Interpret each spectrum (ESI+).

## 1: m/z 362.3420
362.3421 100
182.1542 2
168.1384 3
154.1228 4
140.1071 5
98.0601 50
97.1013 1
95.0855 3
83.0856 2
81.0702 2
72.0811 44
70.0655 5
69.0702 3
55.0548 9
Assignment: Tentatively the lipid FA 20:2 amide of pyrrolidine (C24H43NO, [M+H]+). Confidence 0.79. Elutes at 9.2 min.
Annotated peaks: 55.0548: C4H7+; 69.0702: C5H9+; 70.0655: C4H8N+; 72.0811: C4H10N+; 81.0702: C6H9+; 95.0855: C7H11+; 98.0601: C5H8NO+; 140.1071: C8H14NO+; 154.1228: C9H16NO+; 168.1384: C10H18NO+; 182.1542: C11H20NO+; 362.3421: precursor

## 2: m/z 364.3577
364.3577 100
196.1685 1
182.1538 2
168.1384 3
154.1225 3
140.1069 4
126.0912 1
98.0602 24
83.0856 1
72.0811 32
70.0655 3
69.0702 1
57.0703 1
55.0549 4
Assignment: Tentatively the lipid FA 20:1 amide of pyrrolidine (C24H45NO, [M+H]+). Confidence 0.56. Elutes at 9.4 min.
Annotated peaks: 55.0549: C4H7+; 57.0703: C4H9+; 70.0655: C4H8N+; 72.0811: C4H10N+; 98.0602: C5H8NO+; 140.1069: C8H14NO+; 154.1225: C9H16NO+; 168.1384: C10H18NO+; 182.1538: C11H20NO+; 364.3577: precursor

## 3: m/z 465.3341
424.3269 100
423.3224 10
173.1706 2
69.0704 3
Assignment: Best ion formula, uncertain: C29H46NaO3+. This ion alone may not settle the call. Much of the strong signal is not assigned to this ion. Elutes at 9.2 min.

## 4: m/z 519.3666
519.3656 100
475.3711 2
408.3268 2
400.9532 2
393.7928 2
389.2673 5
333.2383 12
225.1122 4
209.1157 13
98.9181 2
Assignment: Best ion formula, uncertain: C29H52NaO6+. This ion alone may not settle the call. Elutes at 9.0 min.

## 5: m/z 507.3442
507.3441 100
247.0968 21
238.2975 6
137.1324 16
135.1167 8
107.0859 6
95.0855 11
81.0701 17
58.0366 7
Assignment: Best ion formula, uncertain: C31H48NaO4+. This ion alone may not settle the call. Confidence 0.77. Elutes at 9.3 min.
Annotated peaks: 81.0701: C6H9+; 95.0855: C7H11+; 107.0859: C8H11+; 137.1324: C10H17+; 247.0968: C14H15O4+; 507.3441: precursor

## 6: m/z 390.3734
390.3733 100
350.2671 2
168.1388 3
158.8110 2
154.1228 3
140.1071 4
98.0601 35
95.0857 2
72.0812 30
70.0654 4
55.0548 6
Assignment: Tentatively the lipid FA 22:2 amide of pyrrolidine (C26H47NO, [M+H]+). Confidence 0.62. Elutes at 9.7 min.
Annotated peaks: 55.0548: C4H7+; 70.0654: C4H8N+; 72.0812: C4H10N+; 95.0857: C7H11+; 98.0601: C5H8NO+; 140.1071: C8H14NO+; 154.1228: C9H16NO+; 168.1388: C10H18NO+; 390.3733: precursor

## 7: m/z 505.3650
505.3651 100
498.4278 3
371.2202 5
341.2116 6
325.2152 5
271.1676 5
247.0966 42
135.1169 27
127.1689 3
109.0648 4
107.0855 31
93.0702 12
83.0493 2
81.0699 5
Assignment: Composition C32H50NaO3+; not identified further. This ion alone may not settle the call. Confidence 0.93. Elutes at 9.1 min.
Annotated peaks: 81.0699: C6H9+; 83.0493: C5H7O+; 93.0702: C7H9+; 107.0855: C8H11+; 109.0648: C7H9O+; 271.1676: C16H24NaO2+; 325.2152: C22H29O2+; 341.2116: C22H29O3+; 505.3651: precursor

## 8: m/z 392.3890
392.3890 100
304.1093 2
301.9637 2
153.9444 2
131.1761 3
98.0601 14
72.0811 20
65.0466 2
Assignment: Likely the lipid FA 22:1 amide of pyrrolidine (C26H49NO, [M+H]+). Confidence 0.72. Elutes at 10.1 min.
Annotated peaks: 72.0811: C4H10N+; 98.0601: C5H8NO+; 392.3890: precursor

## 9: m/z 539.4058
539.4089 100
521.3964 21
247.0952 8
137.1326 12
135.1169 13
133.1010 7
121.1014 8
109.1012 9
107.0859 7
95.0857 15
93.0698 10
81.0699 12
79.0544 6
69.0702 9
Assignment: Candidate ion formulas, none certain: C30H55N2O6+, score 0.85; C33H56NaO4+, score 0.14. If right, neutral C30H54N2O6, [M+H]+. Under C30H55N2O6+: main product ions: 521.3964 C30H53N2O5+, 137.1326 C10H17+, 109.1012 C8H13+, 107.0859 C8H11+, 95.0857 C7H11+, 93.0698 C7H9+, 81.0699 C6H9+, 79.0544 C6H7+, 69.0702 C5H9+. Elutes at 8.5 min.

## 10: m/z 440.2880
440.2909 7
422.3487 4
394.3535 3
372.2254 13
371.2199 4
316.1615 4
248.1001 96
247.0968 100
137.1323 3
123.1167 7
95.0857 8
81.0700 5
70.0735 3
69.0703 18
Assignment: Neutral losses: C5H8 to 372.2254. By mass alone: 123.1167 C9H15+, 95.0857 C7H11+, 81.0700 C6H9+, 69.0703 C5H9+. Elutes at 9.0 min.

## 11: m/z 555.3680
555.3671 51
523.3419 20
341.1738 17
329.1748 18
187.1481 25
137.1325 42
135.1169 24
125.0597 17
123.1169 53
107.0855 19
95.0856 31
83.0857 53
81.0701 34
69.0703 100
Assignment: Likely formula C34H50O6 ([M+H]+, ion C34H51O6+). Confidence 0.73. Elutes at 8.4 min.
Annotated peaks: 69.0703: C5H9+; 81.0701: C6H9+; 83.0857: C6H11+; 95.0856: C7H11+; 107.0855: C8H11+; 123.1169: C9H15+; 125.0597: C7H9O2+; 137.1325: C10H17+; 187.1481: C14H19+; 329.1748: C20H25O4+; 341.1738: C21H25O4+; 523.3419: C33H47O5+ loss of CH4O; 555.3671: precursor

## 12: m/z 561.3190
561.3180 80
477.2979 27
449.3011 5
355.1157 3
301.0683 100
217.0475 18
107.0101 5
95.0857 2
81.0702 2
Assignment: Candidate ion formulas, none certain: C33H46NaO6+, score 0.24. Elutes at 8.4 min.

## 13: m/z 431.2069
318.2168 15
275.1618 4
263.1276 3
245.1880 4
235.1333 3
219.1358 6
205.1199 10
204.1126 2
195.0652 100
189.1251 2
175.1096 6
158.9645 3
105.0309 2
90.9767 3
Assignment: Best ion formula, uncertain: C24H31O7+. Confidence 0.77. Elutes at 8.6 min.
Annotated peaks: 195.0652: C10H11O4+

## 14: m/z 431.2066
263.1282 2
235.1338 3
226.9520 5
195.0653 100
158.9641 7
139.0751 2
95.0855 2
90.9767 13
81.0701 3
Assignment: Best ion formula, uncertain: C24H31O7+. Confidence 0.75. Elutes at 9.3 min.
Annotated peaks: 195.0653: C10H11O4+

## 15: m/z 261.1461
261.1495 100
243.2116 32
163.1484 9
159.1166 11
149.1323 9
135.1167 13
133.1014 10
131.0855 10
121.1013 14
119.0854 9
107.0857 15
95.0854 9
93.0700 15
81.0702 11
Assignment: By mass alone: 163.1484 C12H19+, 149.1323 C11H17+, 119.0854 C9H11+, 107.0857 C8H11+, 95.0854 C7H11+, 93.0700 C7H9+, 81.0702 C6H9+. Elutes at 9.0 min.

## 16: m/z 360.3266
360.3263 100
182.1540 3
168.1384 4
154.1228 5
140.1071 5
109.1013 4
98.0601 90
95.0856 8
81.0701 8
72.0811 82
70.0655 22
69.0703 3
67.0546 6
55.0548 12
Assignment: Tentatively the lipid FA 20:3 amide of pyrrolidine (C24H41NO, [M+H]+). Confidence 0.72. Elutes at 8.9 min.
Annotated peaks: 55.0548: C4H7+; 67.0546: C5H7+; 70.0655: C4H8N+; 72.0811: C4H10N+; 81.0701: C6H9+; 95.0856: C7H11+; 98.0601: C5H8NO+; 109.1013: C8H13+; 140.1071: C8H14NO+; 154.1228: C9H16NO+; 168.1384: C10H18NO+; 360.3263: precursor

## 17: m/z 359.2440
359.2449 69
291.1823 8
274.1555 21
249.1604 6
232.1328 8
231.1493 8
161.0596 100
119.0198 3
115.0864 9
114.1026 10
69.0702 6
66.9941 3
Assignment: Candidate ion formulas, none certain: C20H31N4O2+, score 0.68. If right, neutral C20H30N4O2, [M+H]+. Under C20H31N4O2+: assigned ions: 291.1823 C15H23N4O2+, 274.1555 C15H20N3O2+, 249.1604 C14H21N2O2+, 232.1328 C14H18NO2+, 231.1493 C14H19N2O+, 161.0596 C10H9O2+, 115.0864 C5H11N2O+, 114.1026 C5H12N3+, 69.0702 C5H9+. Elutes at 11.7 min.

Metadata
Source given for the study: environmental samples
Instrument: Q Exactive
Study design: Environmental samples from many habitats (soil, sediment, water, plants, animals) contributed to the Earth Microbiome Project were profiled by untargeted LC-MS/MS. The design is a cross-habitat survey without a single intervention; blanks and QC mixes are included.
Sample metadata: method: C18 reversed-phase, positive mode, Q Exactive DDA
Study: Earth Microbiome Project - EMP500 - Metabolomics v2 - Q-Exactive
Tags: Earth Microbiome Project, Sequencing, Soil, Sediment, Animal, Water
